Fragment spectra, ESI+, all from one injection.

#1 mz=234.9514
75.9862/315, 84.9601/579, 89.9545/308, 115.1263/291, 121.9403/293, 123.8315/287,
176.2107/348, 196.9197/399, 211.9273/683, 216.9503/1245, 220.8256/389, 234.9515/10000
Reads as inorganic or metal-containing ion. Observed at 9.9 min.

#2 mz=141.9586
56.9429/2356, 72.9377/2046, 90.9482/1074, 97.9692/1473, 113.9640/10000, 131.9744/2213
Reads as inorganic or metal-containing ion. Observed at 9.7 min.

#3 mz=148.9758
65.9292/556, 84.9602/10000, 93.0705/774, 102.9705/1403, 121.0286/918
Probably not a sample metabolite as such: calcium adduct ion, CaC2H5O5+. Observed at 9.5 min.

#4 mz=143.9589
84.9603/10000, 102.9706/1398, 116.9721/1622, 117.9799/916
Reads as inorganic or metal-containing ion. Observed at 9.5 min.

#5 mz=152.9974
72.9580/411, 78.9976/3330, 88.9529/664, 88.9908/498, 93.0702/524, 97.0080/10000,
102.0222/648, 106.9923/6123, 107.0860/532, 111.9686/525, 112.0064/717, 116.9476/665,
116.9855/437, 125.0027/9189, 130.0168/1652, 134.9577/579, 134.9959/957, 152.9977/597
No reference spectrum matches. No confident formula. Mass differences fit CO to 125.0027, CH2O2 to 106.9923, C2H2O3 to 78.9976. Observed at 9.6 min.

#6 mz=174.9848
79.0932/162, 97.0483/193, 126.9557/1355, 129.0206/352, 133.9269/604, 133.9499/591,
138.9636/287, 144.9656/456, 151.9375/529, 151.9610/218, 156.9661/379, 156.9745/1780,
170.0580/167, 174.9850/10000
Reads as inorganic or metal-containing ion. Observed at 9.6 min.

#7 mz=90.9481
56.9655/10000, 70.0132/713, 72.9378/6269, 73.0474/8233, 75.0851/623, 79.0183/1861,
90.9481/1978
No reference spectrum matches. No confident formula. Mass differences fit H2O to 72.9378. Observed at 9.5 min.

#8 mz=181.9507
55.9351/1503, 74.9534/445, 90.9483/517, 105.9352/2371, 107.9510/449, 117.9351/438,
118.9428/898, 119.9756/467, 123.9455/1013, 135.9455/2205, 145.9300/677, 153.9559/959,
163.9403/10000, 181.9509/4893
Reads as inorganic or metal-containing ion. Observed at 9.8 min.

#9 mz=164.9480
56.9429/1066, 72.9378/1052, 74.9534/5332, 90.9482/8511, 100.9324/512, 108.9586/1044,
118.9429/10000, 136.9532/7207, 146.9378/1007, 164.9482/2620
Reads as inorganic or metal-containing ion. Observed at 9.8 min.

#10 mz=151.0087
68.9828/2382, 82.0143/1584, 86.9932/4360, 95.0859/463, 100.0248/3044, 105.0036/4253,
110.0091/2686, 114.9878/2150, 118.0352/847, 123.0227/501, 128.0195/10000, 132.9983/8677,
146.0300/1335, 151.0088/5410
Probably not a sample metabolite as such: magnesium adduct ion, MgC3H6NO3Na+. Observed at 9.9 min.

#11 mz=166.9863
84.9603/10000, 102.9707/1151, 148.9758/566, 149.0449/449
Reads as inorganic or metal-containing ion. Observed at 9.8 min.

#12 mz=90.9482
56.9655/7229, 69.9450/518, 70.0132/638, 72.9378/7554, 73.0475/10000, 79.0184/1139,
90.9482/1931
Reads as siloxane background ion. A better scan would help confirm this. Observed at 9.9 min.

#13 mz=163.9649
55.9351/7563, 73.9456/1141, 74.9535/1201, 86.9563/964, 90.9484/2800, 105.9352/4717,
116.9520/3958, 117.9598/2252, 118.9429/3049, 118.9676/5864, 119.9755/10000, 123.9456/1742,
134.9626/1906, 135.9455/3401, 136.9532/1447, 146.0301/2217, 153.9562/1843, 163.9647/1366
Reads as inorganic or metal-containing ion. Observed at 9.5 min.

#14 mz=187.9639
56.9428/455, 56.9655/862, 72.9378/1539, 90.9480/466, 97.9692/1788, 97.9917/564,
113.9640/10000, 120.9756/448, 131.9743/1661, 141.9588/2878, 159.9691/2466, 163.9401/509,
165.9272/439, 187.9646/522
Reads as inorganic or metal-containing ion. Observed at 9.7 min.

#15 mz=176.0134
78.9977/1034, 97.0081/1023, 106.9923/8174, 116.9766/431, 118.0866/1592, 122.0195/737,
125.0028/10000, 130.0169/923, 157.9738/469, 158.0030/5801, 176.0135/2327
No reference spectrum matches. No confident formula. Mass differences fit H2O to 158.0030. Observed at 9.8 min.

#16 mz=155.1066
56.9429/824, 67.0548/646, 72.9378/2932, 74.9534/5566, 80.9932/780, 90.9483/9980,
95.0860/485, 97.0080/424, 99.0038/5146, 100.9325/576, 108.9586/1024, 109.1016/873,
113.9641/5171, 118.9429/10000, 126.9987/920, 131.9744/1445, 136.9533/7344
Ion C9H15O2+, likely [M+H]+ of C9H14O2; structure open. Some main peaks are unassigned, so the spectrum may be mixed. Observed at 9.9 min.

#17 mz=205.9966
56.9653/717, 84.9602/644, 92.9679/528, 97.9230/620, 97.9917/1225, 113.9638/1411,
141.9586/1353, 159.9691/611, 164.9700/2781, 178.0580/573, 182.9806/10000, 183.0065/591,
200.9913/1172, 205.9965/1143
Reads as inorganic or metal-containing ion. Observed at 9.6 min.

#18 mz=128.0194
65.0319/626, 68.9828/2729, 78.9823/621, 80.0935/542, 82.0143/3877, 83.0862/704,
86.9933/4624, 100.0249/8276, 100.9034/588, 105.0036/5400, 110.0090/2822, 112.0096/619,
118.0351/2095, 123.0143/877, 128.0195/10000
Probably not a sample metabolite as such: magnesium adduct ion, MgC3H6NO3+. Observed at 9.5 min.

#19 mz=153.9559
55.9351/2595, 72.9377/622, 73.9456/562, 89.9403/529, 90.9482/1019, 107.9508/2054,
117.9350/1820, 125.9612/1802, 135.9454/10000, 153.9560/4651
Reads as inorganic or metal-containing ion. Observed at 9.8 min.

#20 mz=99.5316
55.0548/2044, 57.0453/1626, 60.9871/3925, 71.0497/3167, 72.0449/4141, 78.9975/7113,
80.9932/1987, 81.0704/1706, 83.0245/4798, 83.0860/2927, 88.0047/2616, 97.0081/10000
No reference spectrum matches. No confident formula. Observed at 9.7 min.

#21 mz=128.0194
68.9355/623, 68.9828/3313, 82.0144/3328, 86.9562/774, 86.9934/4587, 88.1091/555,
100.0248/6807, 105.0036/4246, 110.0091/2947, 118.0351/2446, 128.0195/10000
Probably not a sample metabolite as such: magnesium adduct ion, MgC3H6NO3+. Observed at 9.9 min.

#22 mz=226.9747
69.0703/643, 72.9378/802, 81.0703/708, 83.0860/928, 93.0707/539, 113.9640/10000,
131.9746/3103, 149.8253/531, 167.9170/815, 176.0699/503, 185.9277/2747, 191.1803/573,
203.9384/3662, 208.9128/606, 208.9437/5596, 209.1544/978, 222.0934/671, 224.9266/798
Reads as inorganic or metal-containing ion. Observed at 9.5 min.

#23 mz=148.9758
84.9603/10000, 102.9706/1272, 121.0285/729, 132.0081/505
Probably not a sample metabolite as such: calcium adduct ion, CaC2H5O5+. Observed at 9.9 min.

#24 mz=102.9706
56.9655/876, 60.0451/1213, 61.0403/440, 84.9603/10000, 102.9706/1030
Probably not a sample metabolite as such: calcium adduct ion, CaC2H2NNa+. Observed at 9.7 min.

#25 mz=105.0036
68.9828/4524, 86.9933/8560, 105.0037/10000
Probably not a sample metabolite as such: magnesium adduct ion, MgCH5O4+. A better scan would help confirm this. Observed at 9.8 min.

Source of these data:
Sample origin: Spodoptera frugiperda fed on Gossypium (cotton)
Acquired on: Q Exactive
Preparation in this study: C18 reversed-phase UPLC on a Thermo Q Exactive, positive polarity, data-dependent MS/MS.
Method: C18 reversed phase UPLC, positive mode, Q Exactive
Material: larval faeces
Dataset: Massive Cotton pos gutcontent faeces
Accession: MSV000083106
